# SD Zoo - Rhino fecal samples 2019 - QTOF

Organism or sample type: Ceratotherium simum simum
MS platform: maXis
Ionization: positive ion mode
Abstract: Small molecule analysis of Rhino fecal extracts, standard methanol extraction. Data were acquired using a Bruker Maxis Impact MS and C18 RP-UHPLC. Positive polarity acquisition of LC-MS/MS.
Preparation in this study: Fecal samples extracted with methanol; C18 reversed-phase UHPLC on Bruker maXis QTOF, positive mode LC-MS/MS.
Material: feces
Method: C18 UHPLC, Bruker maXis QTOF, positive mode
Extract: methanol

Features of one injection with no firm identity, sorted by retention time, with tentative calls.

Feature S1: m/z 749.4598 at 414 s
strong (>30%): 749.457 [C34H69O17+ (precursor)]
medium (5-30%): 133.087 [C6H13O3+]
weak (<5%): 85.101 [C6H13+] 89.060 [C4H9O2+] 102.068 117.090 [C6H13O2+] 121.064 [C8H9O+] 124.081 135.081 [C9H11O+] 144.078 149.099 155.102 166.093 177.114 188.104 197.083 221.137 [C10H21O5+] 247.207 [C17H27O+] 248.211 289.189 291.234 [C19H31O2+] 293.212 [C18H29O3+] 407.207 [C22H31O7+] 419.225 451.238 495.269 496.264 683.415 [C33H63O14+ (loss of CH6O3)] 683.914 705.430 [C32H65O16+ (loss of C2H4O)] 705.934 706.439 746.451 746.955 747.472 747.525
-> Best ion formula, uncertain: C34H69O17+. A better scan would help confirm this. Confidence 0.70.
Structure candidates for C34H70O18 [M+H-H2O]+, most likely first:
  HO-PEG17-OH, OCCOCCOCCOCCOCCOCCOCCOCCOCCOCCOCCOCCOCCOCCOCCOCCOCCO, p=30%
  not listed, p=70%

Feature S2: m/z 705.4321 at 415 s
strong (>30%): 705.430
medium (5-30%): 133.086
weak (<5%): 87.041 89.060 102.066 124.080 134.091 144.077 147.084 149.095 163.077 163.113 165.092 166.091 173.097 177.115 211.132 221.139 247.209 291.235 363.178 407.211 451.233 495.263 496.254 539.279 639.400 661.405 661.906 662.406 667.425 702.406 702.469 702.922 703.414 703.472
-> Best ion formula, uncertain: C32H65O16+. A better scan would help confirm this.

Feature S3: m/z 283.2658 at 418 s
strong (>30%): 81.071 [C6H9+] 83.085 [C6H11+] 93.070 [C7H9+] 95.086 [C7H11+] 97.065 [C6H9O+] 97.101 [C7H13+] 107.086 [C8H11+] 109.102 [C8H13+] 121.102 [C9H13+] 135.117 [C10H15+] 149.133 [C11H17+] 163.150
medium (5-30%): 67.054 [C5H7+] 69.070 [C5H9+] 71.084 [C5H11+] 79.054 [C6H7+] 83.050 [C5H7O+] 84.091 96.088 98.069 101.059 [C5H9O2+] 108.092 111.080 [C7H11O+] 111.116 [C8H15+] 115.075 [C6H11O2+] 123.080 [C8H11O+] 123.116 [C9H15+] 125.099 136.120 139.113 [C9H15O+] 145.099 153.131 177.165 181.158 [C12H21O+] 191.181 247.248
-> Likely formula C18H34O2 ([M+H]+, ion C18H35O2+). Confidence 0.85.

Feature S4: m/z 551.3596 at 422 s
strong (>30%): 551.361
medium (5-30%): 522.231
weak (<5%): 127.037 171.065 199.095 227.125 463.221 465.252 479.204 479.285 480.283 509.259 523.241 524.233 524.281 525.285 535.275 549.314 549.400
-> Best ion formula, uncertain: C29H52NaO8+. A better scan would help confirm this.

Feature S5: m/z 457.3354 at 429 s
strong (>30%): 121.102 [C9H13+] 133.102 [C10H13+] 149.133 [C11H17+] 159.118 [C12H15+] 161.134 [C12H17+] 175.150 177.165 [C13H21+] 189.165 [C14H21+] 199.150 217.160 [C15H21O+] 245.155 [C16H21O2+]
medium (5-30%): 95.086 [C7H11+] 107.086 [C8H11+] 109.102 [C8H13+] 119.086 [C9H11+] 123.042 135.118 [C10H15+] 145.102 [C11H13+] 147.119 157.103 161.097 [C11H13O+] 171.119 173.133 [C13H17+] 178.166 185.136 187.150 [C14H19+] 191.181 [C14H23+] 201.165 [C15H21+] 203.147 203.182 207.101 [C12H15O3+] 231.143 263.167 411.334 439.323 [C29H43O3+ (loss of H2O)] 440.327
-> Likely formula C29H44O4 ([M+H]+, ion C29H45O4+). Confidence 0.80.

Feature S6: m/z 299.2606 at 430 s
strong (>30%): 81.070 [C6H9+] 83.086 [C6H11+] 95.086 [C7H11+] 109.101 [C8H13+] 123.118 [C9H15+]
medium (5-30%): 67.054 [C5H7+] 69.070 [C5H9+] 71.085 [C5H11+] 79.053 [C6H7+] 82.073 85.066 [C5H9O+] 91.055 [C7H7+] 93.070 [C7H9+] 97.065 [C6H9O+] 97.101 [C7H13+] 99.079 [C6H11O+] 105.069 [C8H9+] 107.086 [C8H11+] 119.086 [C9H11+] 121.102 [C9H13+] 127.113 [C8H15O+] 133.102 [C10H13+] 135.117 [C10H15+] 137.131 [C10H17+] 141.127 [C9H17O+] 146.067 147.118 [C11H15+] 149.132 [C11H17+] 151.148 [C11H19+] 161.133 [C12H17+] 163.148 [C12H19+] 165.163 [C12H21+] 175.149 189.167 235.239 [C17H31+ (loss of CH2O2 + H2O)] 245.226 [C18H29+ (loss of 3 H2O)]
-> Likely formula C18H34O3 ([M+H]+, ion C18H35O3+). Likely class: Fatty Acyls. Confidence 0.80.
Structure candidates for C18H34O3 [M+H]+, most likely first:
  9-Oxooctadecanoic acid, CCCCCCCCCC(=O)CCCCCCCC(=O)O, p=46%
  10-Oxooctadecanoic acid, CCCCCCCCC(=O)CCCCCCCCC(=O)O, p=5%
  FA 18:1+1O, CCCCCCCCC1OC1CCCCCCCC(=O)O, p=4%
  not listed, p=45%

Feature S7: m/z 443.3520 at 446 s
strong (>30%): 177.165 [C13H21+] 203.181 [C15H23+]
medium (5-30%): 95.084 [C7H11+] 107.086 [C8H11+] 109.101 [C8H13+] 119.086 [C9H11+] 121.101 [C9H13+] 123.119 133.102 [C10H13+] 135.116 [C10H15+] 145.103 147.117 [C11H15+] 149.133 [C11H17+] 159.118 [C12H15+] 161.133 [C12H17+] 163.149 [C12H19+] 173.133 [C13H17+] 175.150 178.169 187.149 [C14H19+] 189.165 [C14H21+] 201.165 [C15H21+] 229.196 [C17H25+] 249.189 425.343 [C29H45O2+ (loss of H2O)]
weak (<5%): 215.182 [C16H23+] 221.191 [C15H25O+] 247.169 [C16H23O2+] 379.338 [C28H43+ (loss of CH2O2 + H2O)]
-> Likely formula C29H46O3 ([M+H]+, ion C29H47O3+). Likely class: Prenol lipids. Confidence 0.85.

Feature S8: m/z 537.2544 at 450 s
strong (>30%): 537.255 [C32H33N4O4+ (precursor)]
medium (5-30%): 295.154 [C17H19N4O+] 340.325 464.223 [C31H30NO3+ (loss of CH3N3O)] 465.228 510.258 535.379
weak (<5%): 123.041 [C2H7N2O4+] 123.080 [C8H11O+] 135.118 [C10H15+] 165.091 [C10H13O2+] 193.086 [C11H13O3+] 195.100 [C11H15O3+] 211.098 255.119 [C20H15+] 265.113 279.158 283.277 293.138 [C17H17N4O+] 307.160 408.232 449.239 463.265 466.238 [C31H32NO3+ (loss of CHN3O)] 475.243 [C31H31N4O+ (loss of CH2O3)] 477.223 [C30H29N4O2+ (loss of C2H4O2)] 478.238 481.268 491.258 508.219 [C31H30N3O4+ (loss of CH3N)] 509.259 [C31H33N4O3+ (loss of CO)] 517.285 519.245 522.232 534.402 535.325
-> Best ion formula, uncertain: C32H33N4O4+. A better scan would help confirm this. Confidence 0.63.

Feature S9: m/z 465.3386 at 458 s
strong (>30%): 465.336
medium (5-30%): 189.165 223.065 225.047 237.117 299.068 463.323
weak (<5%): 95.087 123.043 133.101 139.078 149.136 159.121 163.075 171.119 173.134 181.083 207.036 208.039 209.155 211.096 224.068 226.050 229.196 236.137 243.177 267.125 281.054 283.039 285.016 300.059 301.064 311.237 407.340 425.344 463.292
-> Best ion formula, uncertain: C28H49O3S+. A better scan would help confirm this.

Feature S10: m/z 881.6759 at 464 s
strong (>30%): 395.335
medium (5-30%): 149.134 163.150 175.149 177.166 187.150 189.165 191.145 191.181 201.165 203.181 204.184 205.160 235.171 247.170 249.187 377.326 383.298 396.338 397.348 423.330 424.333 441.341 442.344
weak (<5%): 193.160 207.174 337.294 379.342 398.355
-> Best ion formula, uncertain: C58H89O6+.

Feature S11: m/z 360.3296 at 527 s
strong (>30%): 105.070 [C8H9+] 360.329 [C24H42NO+ (precursor)]
medium (5-30%): 106.076 122.097 [C8H12N+] 149.024 184.890
weak (<5%): 97.062 103.054 [C8H7+] 165.095
-> Likely formula C24H41NO ([M+H]+, ion C24H42NO+). Confidence 0.71.

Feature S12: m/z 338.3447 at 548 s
strong (>30%): 69.070 [C5H9+] 81.070 [C6H9+] 83.085 [C6H11+] 93.070 [C7H9+] 95.085 [C7H11+] 97.065 [C6H9O+] 97.101 [C7H13+] 100.076 [C5H10NO+] 107.085 [C8H11+] 109.101 [C8H13+] 111.080 [C7H11O+] 111.117 [C8H15+] 114.092 [C6H12NO+] 121.101 [C9H13+] 125.096 [C8H13O+] 128.107 [C7H14NO+] 135.117 [C10H15+] 139.112 [C9H15O+] 149.133 [C11H17+] 163.149 [C12H19+] 303.308 [C22H39+ (loss of H2O + NH3)] 321.318 [C22H41O+ (loss of NH3)] 338.344 [C22H44NO+ (precursor)]
medium (5-30%): 71.085 [C5H11+] 79.054 [C6H7+] 85.101 [C6H13+] 86.061 [C4H8NO+] 123.117 [C9H15+] 137.132 [C10H17+] 142.123 [C8H16NO+] 153.128 [C10H17O+] 156.139 [C9H18NO+] 170.155 [C10H20NO+] 177.165 [C13H21+] 191.180 296.334 [C20H42N+ (loss of C2H2O)]
-> Tentatively the lipid FA 22:1 amide (C22H43NO, [M+H]+). Confidence 0.51.

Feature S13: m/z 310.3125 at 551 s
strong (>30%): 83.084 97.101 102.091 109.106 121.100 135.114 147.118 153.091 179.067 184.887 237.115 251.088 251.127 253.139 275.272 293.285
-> Best ion formula, uncertain: C20H40NO+. A better scan would help confirm this. Much of the strong signal is not assigned to this ion.

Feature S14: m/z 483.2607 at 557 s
strong (>30%): 123.041 [C5H8NaO2+] 137.055 [C6H10NaO2+] 179.067 [C8H12NaO3+] 181.085 184.890 193.084 209.080 223.097 [C12H15O4+] 237.110 251.094 294.139 481.275 483.254 [C23H40NaO9+ (precursor)]
medium (5-30%): 151.149 [C11H19+] 163.076 [C10H11O2+] 177.090 183.062 [C7H12NaO4+] 195.097 [C9H16NaO3+] 221.117 235.132 239.090 239.132 251.133 253.107 283.268 291.158 [C15H24NaO4+] 293.141 294.181 295.153 309.136 311.178 337.167 353.199 [C19H29O6+] 367.181 423.234 [C21H36NaO7+ (loss of C2H4O2)] 481.208
-> Best ion formula, uncertain: C23H40NaO9+. A better scan would help confirm this. Confidence 0.66.

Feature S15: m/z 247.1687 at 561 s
strong (>30%): 124.087 [C6H10N3+]
medium (5-30%): 107.061 [C6H7N2+] 148.087 [C8H10N3+ (loss of C4H9N3)] 165.113 [C8H13N4+ (loss of C4H6N2)]
weak (<5%): 149.090
-> Best ion formula, uncertain: C12H19N6+. Confidence 0.74.
